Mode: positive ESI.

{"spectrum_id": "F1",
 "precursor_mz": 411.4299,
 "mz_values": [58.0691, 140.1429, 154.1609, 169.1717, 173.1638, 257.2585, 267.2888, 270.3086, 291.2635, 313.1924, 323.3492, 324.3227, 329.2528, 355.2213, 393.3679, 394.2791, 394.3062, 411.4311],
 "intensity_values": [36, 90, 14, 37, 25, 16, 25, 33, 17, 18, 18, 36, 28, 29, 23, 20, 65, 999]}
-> Small ions: 140.1429 C9H18N+. Retention 3.4 min.

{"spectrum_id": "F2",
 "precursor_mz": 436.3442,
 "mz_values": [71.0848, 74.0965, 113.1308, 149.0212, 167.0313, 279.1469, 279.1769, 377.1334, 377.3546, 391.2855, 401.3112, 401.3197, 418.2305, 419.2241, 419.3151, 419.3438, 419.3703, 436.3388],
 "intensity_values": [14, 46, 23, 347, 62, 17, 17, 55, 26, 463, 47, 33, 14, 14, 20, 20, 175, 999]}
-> Composition C26H46NO4+; not identified further. A better scan would help confirm this. Retention 3.4 min.

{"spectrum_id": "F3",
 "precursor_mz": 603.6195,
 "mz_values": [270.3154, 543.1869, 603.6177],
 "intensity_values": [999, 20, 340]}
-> Best ion formula, uncertain: C40H79N2O+. This ion alone may not settle the call. Confidence 0.53. Retention 3.4 min.
Peak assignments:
270.3154 C18H40N+
603.6177 C40H79N2O+ (precursor)

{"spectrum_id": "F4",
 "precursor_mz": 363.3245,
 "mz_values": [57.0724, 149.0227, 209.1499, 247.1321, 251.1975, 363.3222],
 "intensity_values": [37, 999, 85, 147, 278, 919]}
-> Best ion formula, uncertain: C22H44NaO2+. This ion alone may not settle the call. Retention 3.5 min.

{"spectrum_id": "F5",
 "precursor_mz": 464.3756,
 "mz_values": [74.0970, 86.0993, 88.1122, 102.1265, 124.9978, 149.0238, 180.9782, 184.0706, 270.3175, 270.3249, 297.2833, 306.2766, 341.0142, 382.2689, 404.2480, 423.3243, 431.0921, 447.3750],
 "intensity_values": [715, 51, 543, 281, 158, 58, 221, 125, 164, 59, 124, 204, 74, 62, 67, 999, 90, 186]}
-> Small ions: 88.1122 C5H14N+, 74.0970 C4H12N+. Retention 3.5 min.

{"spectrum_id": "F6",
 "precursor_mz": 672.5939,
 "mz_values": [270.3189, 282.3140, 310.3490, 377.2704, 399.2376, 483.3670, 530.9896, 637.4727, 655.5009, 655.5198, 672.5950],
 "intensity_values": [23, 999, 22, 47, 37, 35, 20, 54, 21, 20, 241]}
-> Tentative formulas, best first: C43H78NO4+, score 0.25. Retention 3.5 min.

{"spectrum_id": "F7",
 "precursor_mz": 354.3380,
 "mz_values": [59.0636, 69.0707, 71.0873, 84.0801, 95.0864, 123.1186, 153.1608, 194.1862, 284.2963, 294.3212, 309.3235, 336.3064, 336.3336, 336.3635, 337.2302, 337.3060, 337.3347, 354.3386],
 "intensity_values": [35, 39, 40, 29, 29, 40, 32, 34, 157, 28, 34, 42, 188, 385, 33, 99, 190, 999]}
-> Best ion formula, uncertain: C22H44NO2+. Retention 3.5 min.

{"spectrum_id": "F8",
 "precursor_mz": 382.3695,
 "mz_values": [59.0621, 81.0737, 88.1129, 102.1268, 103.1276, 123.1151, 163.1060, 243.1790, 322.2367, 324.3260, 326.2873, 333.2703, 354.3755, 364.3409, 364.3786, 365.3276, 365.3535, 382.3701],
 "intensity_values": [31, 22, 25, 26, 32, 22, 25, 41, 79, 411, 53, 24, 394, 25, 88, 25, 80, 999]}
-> Best ion formula, uncertain: C24H48NO2+. A better scan would help confirm this. Retention 3.5 min.

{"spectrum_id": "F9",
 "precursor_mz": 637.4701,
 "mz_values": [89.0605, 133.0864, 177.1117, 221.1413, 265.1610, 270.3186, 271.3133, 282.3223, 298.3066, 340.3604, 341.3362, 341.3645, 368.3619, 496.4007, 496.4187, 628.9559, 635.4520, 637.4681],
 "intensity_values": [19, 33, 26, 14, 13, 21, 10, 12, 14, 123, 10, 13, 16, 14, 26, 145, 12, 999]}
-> Small ions: 133.0864 C6H13O3+, 89.0605 C4H9O2+. Retention 3.5 min.

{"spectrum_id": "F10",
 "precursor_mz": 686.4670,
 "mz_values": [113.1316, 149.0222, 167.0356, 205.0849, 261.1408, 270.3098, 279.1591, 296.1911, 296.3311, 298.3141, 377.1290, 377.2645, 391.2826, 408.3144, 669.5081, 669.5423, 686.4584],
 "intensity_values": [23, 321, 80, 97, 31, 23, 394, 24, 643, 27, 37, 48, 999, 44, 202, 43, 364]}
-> Best ion formula, uncertain: C40H64NO8+. This ion alone may not settle the call. Confidence 0.53. Retention 3.5 min.
Peak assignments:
149.0222 C8H5O3+
205.0849 C12H13O3+
279.1591 C16H23O4+
296.3311 C20H42N+
391.2826 C24H39O4+
686.4584 C40H64NO8+ (precursor)

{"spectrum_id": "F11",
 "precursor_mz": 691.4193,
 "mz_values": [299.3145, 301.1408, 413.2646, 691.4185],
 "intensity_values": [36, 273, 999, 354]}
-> Ion C40H60NaO8+, likely [M+Na]+ of C40H60O8; structure open. Confidence 0.78. Retention 3.5 min.
Chance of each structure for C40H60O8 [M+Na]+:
CCC(C)C(=O)c1c(O)c(CC=C(C)C)c(O)c(C(CCCCC(C)C)c2c(O)c(CC=C(C)C)c(O)c(C(O)C(C)CC)c2O)c1O (in silico) (16%)
something else (84%)
Peak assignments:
301.1408 C16H22NaO4+
413.2646 C24H38NaO4+
691.4185 C40H60NaO8+ (precursor)

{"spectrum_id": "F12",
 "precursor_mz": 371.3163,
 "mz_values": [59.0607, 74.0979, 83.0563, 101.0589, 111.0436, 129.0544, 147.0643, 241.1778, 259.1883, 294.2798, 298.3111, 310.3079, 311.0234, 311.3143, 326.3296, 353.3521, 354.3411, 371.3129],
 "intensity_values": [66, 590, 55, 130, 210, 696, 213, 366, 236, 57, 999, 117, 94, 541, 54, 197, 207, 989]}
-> Ion C22H43O4+, likely [M+H]+ of C22H42O4; structure open. Retention 3.6 min.

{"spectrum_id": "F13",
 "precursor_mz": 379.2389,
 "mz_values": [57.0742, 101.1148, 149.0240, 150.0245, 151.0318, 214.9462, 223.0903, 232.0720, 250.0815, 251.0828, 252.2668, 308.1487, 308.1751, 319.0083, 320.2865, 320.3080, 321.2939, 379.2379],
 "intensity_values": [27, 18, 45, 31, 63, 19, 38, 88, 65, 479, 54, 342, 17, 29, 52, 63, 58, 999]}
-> Ion C24H31N2O2+, likely [M+H]+ of C24H30N2O2; structure open. Retention 3.6 min.

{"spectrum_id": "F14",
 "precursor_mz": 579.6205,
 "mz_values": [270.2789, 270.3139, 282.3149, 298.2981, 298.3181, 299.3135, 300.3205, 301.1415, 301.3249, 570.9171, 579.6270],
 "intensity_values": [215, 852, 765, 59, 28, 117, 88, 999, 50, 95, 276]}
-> Ion C38H79N2O+, likely [M+H]+ of C38H78N2O; structure open. Confidence 0.79. Retention 3.6 min.
Chance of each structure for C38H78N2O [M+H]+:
CCCCCCCCCCCCCCCCCCNCC(=O)NCCCCCCCCCCCCCCCCCC (in silico) (14%)
something else (86%)
Peak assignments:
270.2789 C17H36NO+
270.3139 C18H40N+
282.3149 C19H40N+

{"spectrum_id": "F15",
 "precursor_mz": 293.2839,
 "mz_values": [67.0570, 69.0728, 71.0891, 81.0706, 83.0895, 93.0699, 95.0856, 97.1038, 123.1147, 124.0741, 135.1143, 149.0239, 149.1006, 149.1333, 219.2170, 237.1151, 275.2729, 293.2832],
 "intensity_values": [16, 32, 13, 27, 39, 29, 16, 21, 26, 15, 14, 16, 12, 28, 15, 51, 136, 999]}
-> Composition C20H37O+; not identified further. Retention 3.6 min.

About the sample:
Organism: Mus musculus
Time: 24 weeks of age
Strain: C57BL/6
Treatment: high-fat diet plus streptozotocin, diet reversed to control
Material: dorsal root ganglia
Project: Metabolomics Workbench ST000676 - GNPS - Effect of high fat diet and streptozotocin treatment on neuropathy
